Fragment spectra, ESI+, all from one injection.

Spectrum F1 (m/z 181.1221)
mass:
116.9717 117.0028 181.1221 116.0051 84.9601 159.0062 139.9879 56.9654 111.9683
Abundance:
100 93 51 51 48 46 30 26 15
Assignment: Ion formula C11H17O2+; adduct and structure open. Much of the strong signal is not assigned to this ion.

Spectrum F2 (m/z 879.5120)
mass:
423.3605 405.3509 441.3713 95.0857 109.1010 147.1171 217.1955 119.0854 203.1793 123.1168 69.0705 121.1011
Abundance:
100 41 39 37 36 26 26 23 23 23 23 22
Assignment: By mass alone: 147.1171 C11H15+, 123.1168 C9H15+, 121.1011 C9H13+, 119.0854 C9H11+, 109.1010 C8H13+, 95.0857 C7H11+. No confident formula. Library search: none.

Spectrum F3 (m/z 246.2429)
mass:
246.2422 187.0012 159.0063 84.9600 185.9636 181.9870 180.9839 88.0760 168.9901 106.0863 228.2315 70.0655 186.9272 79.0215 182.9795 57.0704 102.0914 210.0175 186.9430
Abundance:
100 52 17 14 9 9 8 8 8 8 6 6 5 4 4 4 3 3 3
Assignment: Ion formula C14H32NO2+; adduct and structure open.

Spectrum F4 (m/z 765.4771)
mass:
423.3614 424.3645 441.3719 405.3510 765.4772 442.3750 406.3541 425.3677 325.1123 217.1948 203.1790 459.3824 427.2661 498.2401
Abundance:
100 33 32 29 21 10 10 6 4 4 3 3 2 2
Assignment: Ion C42H69O12+, likely [M+H]+ of C42H68O12; structure open.
Fragment ions: 405.3510: C30H45+; 423.3614: C30H47O+; 441.3719: C30H49O2+; 765.4772: C42H69O12+ (precursor)

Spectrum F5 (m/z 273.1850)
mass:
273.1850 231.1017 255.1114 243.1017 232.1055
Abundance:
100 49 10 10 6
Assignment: Best ion formula, uncertain: C18H25O2+.

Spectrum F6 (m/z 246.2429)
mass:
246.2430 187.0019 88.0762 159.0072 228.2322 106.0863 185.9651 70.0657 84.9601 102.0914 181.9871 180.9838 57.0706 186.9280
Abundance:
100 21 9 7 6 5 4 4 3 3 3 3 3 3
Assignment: Ion formula C14H32NO2+; adduct and structure open.

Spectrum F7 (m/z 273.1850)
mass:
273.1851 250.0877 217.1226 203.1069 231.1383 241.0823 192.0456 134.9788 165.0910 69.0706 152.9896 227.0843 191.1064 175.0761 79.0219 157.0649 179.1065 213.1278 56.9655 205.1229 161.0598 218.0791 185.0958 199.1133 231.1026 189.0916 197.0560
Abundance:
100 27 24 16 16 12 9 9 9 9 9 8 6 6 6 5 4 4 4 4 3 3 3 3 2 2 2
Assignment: Neutral losses: C3H6 to 231.1383, C4H8 to 217.1226, C5H8 to 205.1229. No confident formula. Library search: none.

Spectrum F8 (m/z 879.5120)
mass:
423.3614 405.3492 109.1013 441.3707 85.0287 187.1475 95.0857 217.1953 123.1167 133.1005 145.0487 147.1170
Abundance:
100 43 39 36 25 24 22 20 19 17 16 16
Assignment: By mass alone: 147.1170 C11H15+, 123.1167 C9H15+, 109.1013 C8H13+, 95.0857 C7H11+, 85.0287 C4H5O2+. No confident formula. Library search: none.

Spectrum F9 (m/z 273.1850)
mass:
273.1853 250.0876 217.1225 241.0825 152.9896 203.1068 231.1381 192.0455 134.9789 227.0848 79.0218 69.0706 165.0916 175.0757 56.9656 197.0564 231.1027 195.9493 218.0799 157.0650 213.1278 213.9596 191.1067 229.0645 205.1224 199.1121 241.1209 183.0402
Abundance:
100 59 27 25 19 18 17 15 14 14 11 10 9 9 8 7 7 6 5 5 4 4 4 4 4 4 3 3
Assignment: Neutral losses: C3H6 to 231.1381, C4H8 to 217.1225. By mass alone: 165.0916 C10H13O2+. No confident formula. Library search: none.

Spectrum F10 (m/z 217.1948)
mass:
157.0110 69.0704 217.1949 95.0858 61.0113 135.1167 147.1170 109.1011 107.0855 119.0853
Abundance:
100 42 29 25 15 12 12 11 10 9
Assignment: Ion formula C16H25+; adduct and structure open.

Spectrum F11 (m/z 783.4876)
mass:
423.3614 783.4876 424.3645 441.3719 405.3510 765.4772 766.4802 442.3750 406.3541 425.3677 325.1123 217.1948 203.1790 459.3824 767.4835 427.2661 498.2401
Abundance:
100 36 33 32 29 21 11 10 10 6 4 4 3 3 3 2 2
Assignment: Ion C42H71O13+, likely [M+H]+ of C42H70O13; structure open.
Fragment ions: 405.3510: C30H45+; 423.3614: C30H47O+; 441.3719: C30H49O2+; 765.4772: C42H69O12+ loss of H2O; 783.4876: C42H71O13+ (precursor)

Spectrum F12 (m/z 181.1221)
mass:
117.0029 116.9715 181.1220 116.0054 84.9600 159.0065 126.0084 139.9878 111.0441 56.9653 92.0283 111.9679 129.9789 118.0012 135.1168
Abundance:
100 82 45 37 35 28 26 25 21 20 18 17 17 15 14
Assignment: Ion formula C11H17O2+; adduct and structure open. Much of the strong signal is not assigned to this ion.

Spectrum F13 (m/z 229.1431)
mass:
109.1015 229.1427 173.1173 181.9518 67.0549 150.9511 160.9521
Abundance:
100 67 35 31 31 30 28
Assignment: Best ion formula, uncertain: C12H21O4+.
Chance of each structure for C12H20O4 [M+H]+: COC(=O)C1CCC(C)(C(=O)OC)C1(C)C (0.13); not listed (0.87)
Fragment ions: 67.0549: C5H7+; 109.1015: C8H13+; 173.1173: C9H17O3+ loss of C3H4O; 229.1427: C12H21O4+ (precursor)

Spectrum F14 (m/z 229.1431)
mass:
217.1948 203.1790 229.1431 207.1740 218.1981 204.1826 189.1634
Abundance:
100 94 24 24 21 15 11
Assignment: Best ion formula, uncertain: C12H21O4+. A better scan would help confirm this. Much of the strong signal is not assigned to this ion.

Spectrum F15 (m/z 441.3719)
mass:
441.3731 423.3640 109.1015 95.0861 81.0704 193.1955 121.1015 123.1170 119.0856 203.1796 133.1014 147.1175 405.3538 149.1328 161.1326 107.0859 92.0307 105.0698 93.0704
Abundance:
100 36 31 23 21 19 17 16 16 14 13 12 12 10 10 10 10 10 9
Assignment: Ion formula C30H49O2+; adduct and structure open. A better scan would help confirm this.
Fragment ions: 81.0704: C6H9+; 93.0704: C7H9+; 95.0861: C7H11+; 105.0698: C8H9+; 107.0859: C8H11+; 109.1015: C8H13+; 119.0856: C9H11+; 121.1015: C9H13+; 123.1170: C9H15+; 133.1014: C10H13+; 147.1175: C11H15+; 149.1328: C11H17+; 161.1326: C12H17+; 193.1955: C14H25+; 203.1796: C15H23+; 441.3731: C30H49O2+ (precursor)

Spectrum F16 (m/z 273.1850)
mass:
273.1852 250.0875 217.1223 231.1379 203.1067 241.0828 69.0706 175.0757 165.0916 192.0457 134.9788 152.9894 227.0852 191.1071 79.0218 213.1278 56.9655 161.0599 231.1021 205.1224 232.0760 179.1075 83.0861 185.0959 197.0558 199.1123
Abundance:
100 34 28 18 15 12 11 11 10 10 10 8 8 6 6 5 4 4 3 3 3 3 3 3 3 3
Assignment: Neutral losses: C3H6 to 231.1379, C4H8 to 217.1223. By mass alone: 165.0916 C10H13O2+. No confident formula. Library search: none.
